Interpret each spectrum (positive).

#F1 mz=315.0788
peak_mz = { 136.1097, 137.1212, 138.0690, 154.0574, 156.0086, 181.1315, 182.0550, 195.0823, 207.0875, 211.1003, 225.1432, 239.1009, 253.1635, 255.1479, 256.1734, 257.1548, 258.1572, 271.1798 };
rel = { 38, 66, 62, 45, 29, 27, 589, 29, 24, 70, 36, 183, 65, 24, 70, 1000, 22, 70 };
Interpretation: Composition C10H16N2NaO8+; not identified further. This scan alone may not settle the call. Much of the strong signal is not assigned to this ion. Eluted at 2.0 min.

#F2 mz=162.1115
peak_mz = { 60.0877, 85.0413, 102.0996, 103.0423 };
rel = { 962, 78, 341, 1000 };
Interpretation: Tentative composition C7H16NO3+. This scan alone may not settle the call. Much of the strong signal is not assigned to this ion. Eluted at 2.1 min.

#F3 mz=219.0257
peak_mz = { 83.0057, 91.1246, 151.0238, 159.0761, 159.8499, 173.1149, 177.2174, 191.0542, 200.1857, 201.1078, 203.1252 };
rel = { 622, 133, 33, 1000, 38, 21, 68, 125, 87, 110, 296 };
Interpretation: Reads as inorganic or metal-containing ion. This scan alone may not settle the call. Confidence 0.78. Eluted at 1.9 min.

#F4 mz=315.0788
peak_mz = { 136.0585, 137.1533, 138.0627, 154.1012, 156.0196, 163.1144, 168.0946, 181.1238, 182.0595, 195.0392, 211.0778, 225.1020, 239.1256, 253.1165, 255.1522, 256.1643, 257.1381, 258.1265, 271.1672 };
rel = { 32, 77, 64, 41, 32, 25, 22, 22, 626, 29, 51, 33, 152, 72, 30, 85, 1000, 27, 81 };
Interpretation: Tentative composition C10H16N2NaO8+. This scan alone may not settle the call. Much of the strong signal is not assigned to this ion. Eluted at 2.0 min.

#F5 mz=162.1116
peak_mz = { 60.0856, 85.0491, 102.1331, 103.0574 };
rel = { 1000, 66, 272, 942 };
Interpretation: Tentative composition C7H16NO3+. This scan alone may not settle the call. Much of the strong signal is not assigned to this ion. Eluted at 2.0 min.

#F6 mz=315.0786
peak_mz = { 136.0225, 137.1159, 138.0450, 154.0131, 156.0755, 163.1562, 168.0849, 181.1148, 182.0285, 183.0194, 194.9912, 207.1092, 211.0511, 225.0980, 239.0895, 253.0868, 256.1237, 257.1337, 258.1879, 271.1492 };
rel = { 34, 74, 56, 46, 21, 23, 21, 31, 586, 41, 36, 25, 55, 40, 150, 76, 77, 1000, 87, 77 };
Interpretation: Tentative composition C10H16N2NaO8+. This scan alone may not settle the call. Much of the strong signal is not assigned to this ion. Eluted at 2.0 min.

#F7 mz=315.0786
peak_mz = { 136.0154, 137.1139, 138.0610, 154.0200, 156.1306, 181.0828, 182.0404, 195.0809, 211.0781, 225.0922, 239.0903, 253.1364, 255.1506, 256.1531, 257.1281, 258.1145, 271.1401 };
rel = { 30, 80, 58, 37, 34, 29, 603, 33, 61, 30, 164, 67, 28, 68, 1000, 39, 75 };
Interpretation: Tentative composition C10H16N2NaO8+. This scan alone may not settle the call. Much of the strong signal is not assigned to this ion. Eluted at 2.1 min.

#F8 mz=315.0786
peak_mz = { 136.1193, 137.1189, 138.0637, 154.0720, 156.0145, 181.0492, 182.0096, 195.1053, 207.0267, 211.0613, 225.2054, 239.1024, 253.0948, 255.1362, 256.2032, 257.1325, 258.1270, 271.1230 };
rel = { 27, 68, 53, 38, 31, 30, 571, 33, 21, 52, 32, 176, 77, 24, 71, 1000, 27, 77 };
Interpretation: Composition C10H16N2NaO8+; not identified further. This scan alone may not settle the call. Much of the strong signal is not assigned to this ion. Eluted at 1.9 min.

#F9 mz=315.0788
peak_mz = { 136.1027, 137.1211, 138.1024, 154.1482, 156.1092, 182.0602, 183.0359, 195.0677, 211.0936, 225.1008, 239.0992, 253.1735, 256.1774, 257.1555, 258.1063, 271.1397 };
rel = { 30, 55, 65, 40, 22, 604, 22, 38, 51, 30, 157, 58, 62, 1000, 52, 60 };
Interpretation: Composition C10H16N2NaO8+; not identified further. This scan alone may not settle the call. Much of the strong signal is not assigned to this ion. Eluted at 2.0 min.

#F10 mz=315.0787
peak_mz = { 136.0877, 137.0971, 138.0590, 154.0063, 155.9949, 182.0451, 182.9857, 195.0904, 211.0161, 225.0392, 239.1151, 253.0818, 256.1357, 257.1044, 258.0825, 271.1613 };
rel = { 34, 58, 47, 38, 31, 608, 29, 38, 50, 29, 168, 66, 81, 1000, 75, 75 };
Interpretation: Composition C10H16N2NaO8+; not identified further. This scan alone may not settle the call. Much of the strong signal is not assigned to this ion. Eluted at 2.0 min.

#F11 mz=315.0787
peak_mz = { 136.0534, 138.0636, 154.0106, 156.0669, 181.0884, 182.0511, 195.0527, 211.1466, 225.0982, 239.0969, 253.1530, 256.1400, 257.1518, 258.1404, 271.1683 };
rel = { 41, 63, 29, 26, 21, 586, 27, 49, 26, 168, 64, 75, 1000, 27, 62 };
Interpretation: Composition C10H16N2NaO8+; not identified further. This scan alone may not settle the call. Much of the strong signal is not assigned to this ion. Eluted at 2.0 min.

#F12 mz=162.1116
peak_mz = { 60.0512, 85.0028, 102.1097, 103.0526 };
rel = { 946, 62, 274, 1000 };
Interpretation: Tentative composition C7H16NO3+. This scan alone may not settle the call. Much of the strong signal is not assigned to this ion. Eluted at 2.0 min.

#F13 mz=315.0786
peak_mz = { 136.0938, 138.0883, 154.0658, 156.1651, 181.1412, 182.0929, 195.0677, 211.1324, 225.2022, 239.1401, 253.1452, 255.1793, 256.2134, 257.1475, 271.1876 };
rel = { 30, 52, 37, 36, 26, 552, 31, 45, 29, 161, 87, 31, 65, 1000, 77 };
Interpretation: Composition C10H16N2NaO8+; not identified further. This scan alone may not settle the call. Much of the strong signal is not assigned to this ion. Eluted at 1.9 min.

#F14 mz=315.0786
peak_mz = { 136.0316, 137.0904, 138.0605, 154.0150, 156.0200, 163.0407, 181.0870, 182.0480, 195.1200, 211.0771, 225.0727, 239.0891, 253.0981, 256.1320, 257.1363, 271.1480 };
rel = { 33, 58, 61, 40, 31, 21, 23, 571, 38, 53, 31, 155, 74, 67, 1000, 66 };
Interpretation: Composition C10H16N2NaO8+; not identified further. This scan alone may not settle the call. Much of the strong signal is not assigned to this ion. Eluted at 2.0 min.

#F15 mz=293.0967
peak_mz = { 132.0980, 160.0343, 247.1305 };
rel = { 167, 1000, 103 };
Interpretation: Composition C10H17N2O8+; not identified further. This scan alone may not settle the call. Much of the strong signal is not assigned to this ion. Eluted at 2.0 min.

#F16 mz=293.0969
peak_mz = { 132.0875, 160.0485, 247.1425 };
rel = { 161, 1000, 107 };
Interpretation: [M+H]+ of C10H16N2O8, probably EDTA, O=C(O)CN(CCN(CC(=O)O)CC(=O)O)CC(=O)O. Likely class: Carboxylic acids and derivatives. This scan alone may not settle the call. Confidence 0.86. Eluted at 2.0 min.
Chance of each structure for C10H16N2O8 [M+H]+: EDTA, O=C(O)CN(CCN(CC(=O)O)CC(=O)O)CC(=O)O, p=86% | something else, p=14%

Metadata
Organism: Homo sapiens
Instrument: LTQ Orbitrap Velos (Thermo Scientific)
Study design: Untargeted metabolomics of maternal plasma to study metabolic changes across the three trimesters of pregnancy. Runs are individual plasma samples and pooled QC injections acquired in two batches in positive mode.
Sample metadata: material: maternal plasma
Study: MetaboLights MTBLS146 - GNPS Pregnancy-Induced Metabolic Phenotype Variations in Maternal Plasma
